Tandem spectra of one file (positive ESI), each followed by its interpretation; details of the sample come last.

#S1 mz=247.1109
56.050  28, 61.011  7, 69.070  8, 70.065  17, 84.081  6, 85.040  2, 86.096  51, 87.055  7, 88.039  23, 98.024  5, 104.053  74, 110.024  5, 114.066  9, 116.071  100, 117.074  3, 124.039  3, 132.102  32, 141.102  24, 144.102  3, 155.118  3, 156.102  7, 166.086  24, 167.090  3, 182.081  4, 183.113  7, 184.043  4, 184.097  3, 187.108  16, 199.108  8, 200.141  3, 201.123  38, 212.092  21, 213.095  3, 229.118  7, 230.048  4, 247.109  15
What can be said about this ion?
Tentatively Methionylproline, CSCCC(N)C(=O)N1CCCC1C(=O)O or a related isomer (C10H18N2O3S, [M+H]+). Estimated probability 0.68. RT = 32 s.
Structure candidates for C10H18N2O3S [M+H]+, most likely first: Methionylproline, CSCCC(N)C(=O)N1CCCC1C(=O)O, p=0.68 | something else, p=0.32
Fragment ions: 56.050 C3H6N+ | 61.011 C2H5S+ | 69.070 C5H9+ | 70.065 C4H8N+ | 84.081 C5H10N+ | 86.096 C5H12N+ | 87.055 C3H7N2O+ | 88.039 C3H6NO2+ | 98.024 C4H4NO2+ | 104.053 C4H10NS+ | 110.024 C5H4NO2+ | 116.071 C5H10NO2+ | 132.102 C6H14NO2+ | 141.102 C7H13N2O+ | 156.102 C8H14NO2+ (loss of C2H5NOS) | 166.086 C9H12NO2+ (loss of CH7NOS) | 183.113 C9H15N2O2+ (loss of CH4OS) | 187.108 C8H15N2O3+ (loss of C2H4S) | 199.108 C9H15N2O3+ (loss of CH4S) | 201.123 C9H17N2O3+ (loss of CH2S) | 247.109 C10H19N2O3S+ (precursor)

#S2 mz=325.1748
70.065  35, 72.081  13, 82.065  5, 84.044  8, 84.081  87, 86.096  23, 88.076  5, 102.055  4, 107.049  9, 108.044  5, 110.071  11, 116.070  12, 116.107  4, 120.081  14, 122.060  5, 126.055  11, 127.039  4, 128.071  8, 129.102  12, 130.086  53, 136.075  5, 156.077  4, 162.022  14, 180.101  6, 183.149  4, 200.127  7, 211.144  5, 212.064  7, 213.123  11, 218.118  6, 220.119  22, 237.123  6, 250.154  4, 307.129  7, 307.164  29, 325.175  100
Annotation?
Tentative composition C16H25N2O5+. The call may need more than this one scan. Estimated probability 0.61. RT = 37 s.
Fragment ions: 70.065 C4H8N+ | 72.081 C4H10N+ | 82.065 C5H8N+ | 84.044 C4H6NO+ | 84.081 C5H10N+ | 86.096 C5H12N+ | 88.076 C4H10NO+ | 102.055 C4H8NO2+ | 107.049 C7H7O+ | 108.044 C6H6NO+ | 116.070 C5H10NO2+ | 116.107 C6H14NO+ | 120.081 C8H10N+ | 122.060 C7H8NO+ | 126.055 C6H8NO2+ | 127.039 C6H7O3+ | 128.071 C6H10NO2+ | 129.102 C6H13N2O+ | 130.086 C6H12NO2+ | 136.075 C8H10NO+ | 180.101 C10H14NO2+ | 183.149 C10H19N2O+ | 200.127 C10H18NO3+ | 211.144 C11H19N2O2+ | 213.123 C10H17N2O3+ | 218.118 C13H16NO2+ | 220.119 C9H18NO5+ | 237.123 C12H17N2O3+ (loss of C4H8O2) | 307.164 C16H23N2O4+ (loss of H2O) | 325.175 C16H25N2O5+ (precursor)

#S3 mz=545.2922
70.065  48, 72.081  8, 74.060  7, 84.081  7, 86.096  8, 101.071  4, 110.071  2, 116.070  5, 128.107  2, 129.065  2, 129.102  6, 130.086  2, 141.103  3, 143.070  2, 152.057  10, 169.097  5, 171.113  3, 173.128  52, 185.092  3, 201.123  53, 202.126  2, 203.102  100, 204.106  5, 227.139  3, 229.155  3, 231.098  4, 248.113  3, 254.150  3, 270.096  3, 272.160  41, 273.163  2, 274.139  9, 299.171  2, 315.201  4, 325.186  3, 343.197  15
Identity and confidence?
Ion C23H41N6O9+, likely [M+H]+ of C23H40N6O9; structure open. Estimated probability 0.86. RT = 36 s.
Structure candidates for C23H40N6O9 [M+H]+, most likely first: CC(NC(=O)C(NC(=O)C(N)C(C)O)C(C)C)C(=O)NC(C)C(=O)N1CCCC1C(=O)NC(CO)C(=O)O, p=0.46 | something else, p=0.54
Fragment ions: 70.065 C4H8N+ | 72.081 C4H10N+ | 74.060 C3H8NO+ | 84.081 C5H10N+ | 86.096 C5H12N+ | 116.070 C5H10NO2+ | 129.102 C6H13N2O+ | 152.057 C5H6N5O+ | 169.097 C8H13N2O2+ | 173.128 C8H17N2O2+ | 201.123 C9H17N2O3+ | 203.102 C8H15N2O4+ | 272.160 C12H22N3O4+ | 274.139 C11H20N3O5+

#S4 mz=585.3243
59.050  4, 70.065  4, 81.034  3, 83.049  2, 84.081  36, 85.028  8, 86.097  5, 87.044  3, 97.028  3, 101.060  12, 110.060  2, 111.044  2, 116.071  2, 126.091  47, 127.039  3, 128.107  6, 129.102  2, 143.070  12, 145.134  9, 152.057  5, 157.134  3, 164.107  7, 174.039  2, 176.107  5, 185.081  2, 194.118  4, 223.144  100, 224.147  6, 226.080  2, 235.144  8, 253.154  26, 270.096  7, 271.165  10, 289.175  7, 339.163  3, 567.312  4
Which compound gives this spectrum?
Tentative composition C25H49N2O13+. Estimated probability 0.77. RT = 39 s.
Fragment ions: 84.081 C5H10N+ | 85.028 C4H5O2+ | 86.097 C5H12N+ | 101.060 C5H9O2+ | 126.091 C7H12NO+ | 128.107 C7H14NO+ | 143.070 C7H11O3+ | 145.134 C7H17N2O+ | 164.107 C10H14NO+ | 176.107 C11H14NO+ | 194.118 C11H16NO2+ | 223.144 C12H19N2O2+ | 235.144 C13H19N2O2+ | 253.154 C13H21N2O3+ | 270.096 C12H16NO6+ | 271.165 C13H23N2O4+ | 289.175 C13H25N2O5+ | 567.312 C25H47N2O12+ (loss of H2O)

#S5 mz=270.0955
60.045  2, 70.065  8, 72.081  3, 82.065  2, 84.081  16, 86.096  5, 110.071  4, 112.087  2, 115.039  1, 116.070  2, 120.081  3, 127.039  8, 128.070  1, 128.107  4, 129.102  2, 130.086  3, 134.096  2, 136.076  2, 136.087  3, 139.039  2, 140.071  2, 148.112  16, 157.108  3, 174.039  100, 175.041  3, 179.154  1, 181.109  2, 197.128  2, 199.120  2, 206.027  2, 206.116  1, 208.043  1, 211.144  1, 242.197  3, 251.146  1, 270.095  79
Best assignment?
Tentatively Nc1nc2c(ncn2C2C=CC(CO)C2)c(=O)[nH]1 or a related isomer (C11H13N5O2, [M+Na]+). Estimated probability 0.53. RT = 37 s.
Structure candidates for C11H13N5O2 [M+Na]+, most likely first: Nc1nc2c(ncn2C2C=CC(CO)C2)c(=O)[nH]1, p=0.14 | something else, p=0.86
Fragment ions: 70.065 C4H8N+ | 84.081 C5H10N+ | 174.039 C5H5N5NaO+ (loss of C6H8O) | 270.095 C11H13N5NaO2+ (precursor)

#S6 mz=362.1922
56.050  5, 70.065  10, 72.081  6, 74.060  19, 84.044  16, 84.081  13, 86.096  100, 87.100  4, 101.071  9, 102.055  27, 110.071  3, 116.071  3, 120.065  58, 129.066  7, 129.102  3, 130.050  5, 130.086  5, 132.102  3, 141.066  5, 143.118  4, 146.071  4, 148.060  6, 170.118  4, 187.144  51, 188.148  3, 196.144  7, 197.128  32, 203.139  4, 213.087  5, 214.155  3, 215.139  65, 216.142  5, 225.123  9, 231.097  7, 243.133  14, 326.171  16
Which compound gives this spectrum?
Tentatively Leu-Thr-Glu, CC(C)CC(N)C(=O)NC(C(=O)NC(CCC(=O)O)C(=O)O)C(C)O or a related isomer (C15H27N3O7, [M+H]+). Class: Polypeptides. Estimated probability 0.51. RT = 31 s.
Structure candidates for C15H27N3O7 [M+H]+, most likely first: Leu-Glu-Thr, CC(C)CC(N)C(=O)NC(CCC(=O)O)C(=O)NC(C(=O)O)C(C)O, p=0.09 | Ile-Glu-Thr, CCC(C)C(N)C(=O)NC(CCC(=O)O)C(=O)NC(C(=O)O)C(C)O, p=0.05 | Leu-Thr-Glu, CC(C)CC(N)C(=O)NC(C(=O)NC(CCC(=O)O)C(=O)O)C(C)O, p=0.04 | something else, p=0.82
Fragment ions: 56.050 C3H6N+ | 70.065 C4H8N+ | 72.081 C4H10N+ | 74.060 C3H8NO+ | 84.044 C4H6NO+ | 84.081 C5H10N+ | 86.096 C5H12N+ | 101.071 C4H9N2O+ | 102.055 C4H8NO2+ | 120.065 C4H10NO3+ | 129.066 C5H9N2O2+ | 130.050 C5H8NO3+ | 130.086 C6H12NO2+ | 141.066 C6H9N2O2+ | 146.071 C8H8N3+ | 148.060 C5H10NO4+ | 187.144 C9H19N2O2+ | 196.144 C10H18N3O+ | 197.128 C10H17N2O2+ | 203.139 C9H19N2O3+ | 213.087 C9H13N2O4+ | 215.139 C10H19N2O3+ | 225.123 C11H17N2O3+ | 231.097 C9H15N2O5+ | 243.133 C11H19N2O4+ | 326.171 C15H24N3O5+ (loss of 2 H2O)

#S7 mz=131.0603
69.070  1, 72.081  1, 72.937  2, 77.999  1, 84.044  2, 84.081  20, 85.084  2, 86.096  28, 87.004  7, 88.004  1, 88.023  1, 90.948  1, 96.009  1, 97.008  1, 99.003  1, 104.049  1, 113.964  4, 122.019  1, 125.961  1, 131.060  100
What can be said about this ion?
Formula: undetermined. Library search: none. RT = 39 s

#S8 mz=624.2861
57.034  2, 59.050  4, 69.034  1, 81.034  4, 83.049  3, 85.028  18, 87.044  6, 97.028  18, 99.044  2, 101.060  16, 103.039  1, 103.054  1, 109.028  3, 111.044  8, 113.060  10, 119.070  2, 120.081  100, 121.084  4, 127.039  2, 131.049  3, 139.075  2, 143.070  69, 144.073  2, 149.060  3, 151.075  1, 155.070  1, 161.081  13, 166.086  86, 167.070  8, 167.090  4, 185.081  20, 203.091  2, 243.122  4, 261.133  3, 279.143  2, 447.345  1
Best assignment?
Candidate ion formulas, none certain: C27H46NO15+, score 0.62. Assuming C27H46NO15+: main product ions: 243.122 C12H19O5+, 185.081 C9H13O4+, 167.070 C9H11O3+, 166.086 C9H12NO2+, 161.081 C7H13O4+, 143.070 C7H11O3+, 113.060 C6H9O2+, 111.044 C6H7O2+, 101.060 C5H9O2+, 97.028 C5H5O2+, 87.044 C4H7O2+, 85.028 C4H5O2+. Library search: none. RT = 30 s

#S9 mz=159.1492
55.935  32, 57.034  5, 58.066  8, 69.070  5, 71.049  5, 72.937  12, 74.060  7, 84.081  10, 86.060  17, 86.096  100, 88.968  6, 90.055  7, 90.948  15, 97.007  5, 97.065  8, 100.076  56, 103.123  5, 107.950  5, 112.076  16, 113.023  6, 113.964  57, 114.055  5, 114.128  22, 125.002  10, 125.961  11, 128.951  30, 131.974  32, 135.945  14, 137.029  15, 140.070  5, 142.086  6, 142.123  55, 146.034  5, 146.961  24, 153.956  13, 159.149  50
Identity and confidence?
Ion C8H19N2O+, likely [M+H]+ of C8H18N2O; structure open. RT = 37 s

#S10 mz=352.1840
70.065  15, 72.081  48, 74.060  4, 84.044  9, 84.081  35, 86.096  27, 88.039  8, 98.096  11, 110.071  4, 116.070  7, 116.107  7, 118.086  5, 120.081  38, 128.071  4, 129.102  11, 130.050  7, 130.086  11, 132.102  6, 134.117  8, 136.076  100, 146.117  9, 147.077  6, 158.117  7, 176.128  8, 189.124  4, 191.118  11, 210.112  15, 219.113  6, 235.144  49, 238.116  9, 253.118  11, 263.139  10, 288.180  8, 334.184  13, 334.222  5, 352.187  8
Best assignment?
Tentatively Tyr-Val-Ala, CC(NC(=O)C(NC(=O)C(N)Cc1ccc(O)cc1)C(C)C)C(=O)O or a related isomer (C17H25N3O5, [M+H]+). Estimated probability 0.52. RT = 36 s.
Structure candidates for C17H25N3O5 [M+H]+, most likely first: Tyr-Val-Ala, CC(NC(=O)C(NC(=O)C(N)Cc1ccc(O)cc1)C(C)C)C(=O)O, p=0.13 | Tyr-Ala-Val, CC(NC(=O)C(N)Cc1ccc(O)cc1)C(=O)NC(C(=O)O)C(C)C, p=0.12 | Val-Tyr-Ala, CC(NC(=O)C(Cc1ccc(O)cc1)NC(=O)C(N)C(C)C)C(=O)O, p=0.03 | something else, p=0.72
Fragment ions: 70.065 C4H8N+ | 72.081 C4H10N+ | 74.060 C3H8NO+ | 84.044 C4H6NO+ | 84.081 C5H10N+ | 86.096 C5H12N+ | 88.039 C3H6NO2+ | 98.096 C6H12N+ | 110.071 C5H8N3+ | 116.070 C5H10NO2+ | 116.107 C6H14NO+ | 118.086 C5H12NO2+ | 120.081 C8H10N+ | 128.071 C6H10NO2+ | 129.102 C6H13N2O+ | 130.050 C5H8NO3+ | 130.086 C6H12NO2+ | 132.102 C6H14NO2+ | 134.117 C6H16NO2+ | 136.076 C8H10NO+ | 146.117 C7H16NO2+ | 147.077 C5H11N2O3+ | 158.117 C8H16NO2+ | 176.128 C8H18NO3+ | 191.118 C11H15N2O+ | 210.112 C11H16NO3+ | 219.113 C12H15N2O2+ | 235.144 C13H19N2O2+ | 253.118 C12H17N2O4+ (loss of C5H9NO) | 263.139 C14H19N2O3+ (loss of C3H7NO2) | 352.187 C17H26N3O5+ (precursor)

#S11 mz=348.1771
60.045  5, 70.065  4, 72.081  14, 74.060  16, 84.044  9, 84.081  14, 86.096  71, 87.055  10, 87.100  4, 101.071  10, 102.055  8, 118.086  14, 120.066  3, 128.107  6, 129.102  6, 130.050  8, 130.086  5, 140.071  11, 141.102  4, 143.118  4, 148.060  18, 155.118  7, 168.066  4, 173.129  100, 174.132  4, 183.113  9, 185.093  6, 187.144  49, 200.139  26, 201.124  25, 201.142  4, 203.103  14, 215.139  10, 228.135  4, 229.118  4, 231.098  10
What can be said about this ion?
Ion C14H26N3O7+, likely [M+H]+ of C14H25N3O7; structure open. A better scan would help confirm this. Estimated probability 0.85. RT = 28 s.
Structure candidates for C14H25N3O7 [M+H]+, most likely first: Leu-Ser-Glu, CC(C)CC(N)C(=O)NC(CO)C(=O)NC(CCC(=O)O)C(=O)O, p=0.12 | something else, p=0.88
Fragment ions: 60.045 C2H6NO+ | 70.065 C4H8N+ | 72.081 C4H10N+ | 74.060 C3H8NO+ | 84.044 C4H6NO+ | 84.081 C5H10N+ | 86.096 C5H12N+ | 87.055 C3H7N2O+ | 101.071 C4H9N2O+ | 102.055 C4H8NO2+ | 118.086 C5H12NO2+ | 128.107 C7H14NO+ | 129.102 C6H13N2O+ | 130.050 C5H8NO3+ | 130.086 C6H12NO2+ | 140.071 C7H10NO2+ | 141.102 C7H13N2O+ | 148.060 C5H10NO4+ | 155.118 C8H15N2O+ | 168.066 C8H10NO3+ | 173.129 C8H17N2O2+ | 183.113 C9H15N2O2+ | 185.093 C8H13N2O3+ | 187.144 C9H19N2O2+ | 200.139 C9H18N3O2+ | 201.124 C9H17N2O3+ | 203.103 C8H15N2O4+ | 215.139 C10H19N2O3+ | 228.135 C10H18N3O3+ | 229.118 C10H17N2O4+ | 231.098 C9H15N2O5+

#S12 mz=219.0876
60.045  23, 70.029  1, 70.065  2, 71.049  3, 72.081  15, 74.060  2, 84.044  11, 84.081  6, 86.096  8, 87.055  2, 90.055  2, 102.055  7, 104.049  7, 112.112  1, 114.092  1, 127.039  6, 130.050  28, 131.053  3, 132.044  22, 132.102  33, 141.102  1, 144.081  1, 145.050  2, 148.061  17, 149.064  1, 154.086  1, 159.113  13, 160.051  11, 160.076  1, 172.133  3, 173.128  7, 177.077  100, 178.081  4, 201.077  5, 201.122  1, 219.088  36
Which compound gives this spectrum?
Tentative composition C10H11N4O2+. Estimated probability 0.57. RT = 38 s.
Structure candidates for C10H10N4O2 [M+H]+, most likely first: N'-(4-oxo-3H-phthalazin-1-yl)acetohydrazide, CC(=O)NNc1n[nH]c(=O)c2ccccc12, p=0.04 | CC(=O)NNc1nncc2c(O)cccc12 (in silico), p=0.04 | CC(=O)NNc1ncnc2c(O)cccc12 (in silico), p=0.03 | something else, p=0.89
Fragment ions: 60.045 C2H6NO+ | 84.044 C4H6NO+ | 102.055 C4H8NO2+ | 104.049 C7H6N+ | 132.044 C8H6NO+ (loss of C2H5N3O) | 160.051 C8H6N3O+ (loss of C2H5NO) | 177.077 C8H9N4O+ (loss of C2H2O) | 201.077 C10H9N4O+ (loss of H2O) | 219.088 C10H11N4O2+ (precursor)

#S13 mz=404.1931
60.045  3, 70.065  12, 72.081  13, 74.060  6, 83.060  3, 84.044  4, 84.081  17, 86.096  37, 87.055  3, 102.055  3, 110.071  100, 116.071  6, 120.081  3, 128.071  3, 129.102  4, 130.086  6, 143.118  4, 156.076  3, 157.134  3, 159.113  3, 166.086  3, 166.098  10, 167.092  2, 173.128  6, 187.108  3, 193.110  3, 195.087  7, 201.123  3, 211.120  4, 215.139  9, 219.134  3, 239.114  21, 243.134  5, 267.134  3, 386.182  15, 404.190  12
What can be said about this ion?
Likely CC(O)C(NC(=O)C(N)Cc1cnc[nH]1)C(=O)NC(Cc1ccccc1)C(=O)O or a close isomer (C19H25N5O5, [M+H]+). Class: Polypeptides. Estimated probability 0.72. RT = 33 s.
Structure candidates for C19H25N5O5 [M+H]+, most likely first: CC(O)C(NC(=O)C(N)Cc1cnc[nH]1)C(=O)NC(Cc1ccccc1)C(=O)O, p=0.72 | something else, p=0.28
Fragment ions: 70.065 C4H8N+ | 72.081 C4H10N+ | 74.060 C3H8NO+ | 84.081 C5H10N+ | 86.096 C5H12N+ | 110.071 C5H8N3+ | 116.071 C5H10NO2+ | 129.102 C6H13N2O+ | 130.086 C6H12NO2+ | 143.118 C7H15N2O+ | 166.098 C8H12N3O+ | 173.128 C8H17N2O2+ | 195.087 C8H11N4O2+ | 215.139 C10H19N2O3+ | 239.114 C10H15N4O3+ | 243.134 C11H19N2O4+ | 386.182 C19H24N5O4+ (loss of H2O) | 404.190 C19H26N5O5+ (precursor)

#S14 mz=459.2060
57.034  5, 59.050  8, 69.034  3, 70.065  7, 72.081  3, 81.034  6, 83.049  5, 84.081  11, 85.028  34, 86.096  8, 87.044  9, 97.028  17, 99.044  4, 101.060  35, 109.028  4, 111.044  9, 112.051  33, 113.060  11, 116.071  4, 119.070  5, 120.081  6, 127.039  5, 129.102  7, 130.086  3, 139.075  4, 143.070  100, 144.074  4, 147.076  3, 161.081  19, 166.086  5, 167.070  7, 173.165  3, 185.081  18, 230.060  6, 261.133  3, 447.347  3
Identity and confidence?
Fragments with one fitting formula: 120.081 C8H10N+, 87.044 C4H7O2+, 86.096 C5H12N+, 85.028 C4H5O2+, 84.081 C5H10N+, 81.034 C5H5O+, 70.065 C4H8N+, 59.050 C3H7O+. Candidate ion formulas, none certain: C23H31N4O4S+, score 0.08. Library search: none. RT = 29 s

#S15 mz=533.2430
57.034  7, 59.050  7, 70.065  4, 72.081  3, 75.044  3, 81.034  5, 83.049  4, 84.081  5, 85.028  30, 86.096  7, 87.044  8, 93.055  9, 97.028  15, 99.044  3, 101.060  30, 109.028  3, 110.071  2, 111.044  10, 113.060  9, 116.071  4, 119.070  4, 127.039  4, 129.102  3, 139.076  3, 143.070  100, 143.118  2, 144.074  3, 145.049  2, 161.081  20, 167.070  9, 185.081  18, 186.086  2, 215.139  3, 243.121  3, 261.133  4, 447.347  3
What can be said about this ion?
Fragments with one fitting formula: 93.055 C3H9O3+, 87.044 C4H7O2+, 86.096 C5H12N+, 85.028 C4H5O2+, 84.081 C5H10N+, 81.034 C5H5O+, 59.050 C3H7O+, 57.034 C3H5O+. Candidate ion formulas, none certain: C32H34N2NaO4+, score 0.20. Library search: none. RT = 32 s

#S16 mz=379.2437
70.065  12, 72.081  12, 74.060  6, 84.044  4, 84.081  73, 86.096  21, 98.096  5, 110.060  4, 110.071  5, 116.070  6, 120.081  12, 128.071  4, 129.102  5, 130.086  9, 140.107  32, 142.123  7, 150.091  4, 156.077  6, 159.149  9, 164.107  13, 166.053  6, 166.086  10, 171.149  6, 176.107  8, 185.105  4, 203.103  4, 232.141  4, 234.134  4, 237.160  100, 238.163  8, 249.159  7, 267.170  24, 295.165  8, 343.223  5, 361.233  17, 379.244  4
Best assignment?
Neutral losses: H2O to 361.233. Candidate ion formulas, none certain: C17H35N2O7+, score 0.61. If right, neutral C17H34N2O7, [M+H]+. Assuming C17H35N2O7+: peaks explained: 361.233 C17H33N2O6+, 343.223 C17H31N2O5+, 295.165 C15H23N2O4+, 267.170 C14H23N2O3+, 249.159 C14H21N2O2+, 234.134 C10H20NO5+, 203.103 C8H15N2O4+, 176.107 C11H14NO+, 171.149 C9H19N2O+, 166.086 C9H12NO2+, 164.107 C10H14NO+, 159.149 C8H19N2O+, 142.123 C8H16NO+, 140.107 C8H14NO+, 130.086 C6H12NO2+, 129.102 C6H13N2O+, 120.081 C8H10N+, 116.070 C5H10NO2+, 110.060 C6H8NO+, 98.096 C6H12N+, 86.096 C5H12N+, 84.081 C5H10N+, 74.060 C3H8NO+, 72.081 C4H10N+, 70.065 C4H8N+. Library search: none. RT = 29 s

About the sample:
Organism: Homo sapiens
Acquired on: Q Exactive
Run details: method: C18 RP UHPLC positive, Q Exactive; material: stool; treatment: stored dry (no buffer)
Dataset: Neurogerm Core buffer-stored samples.
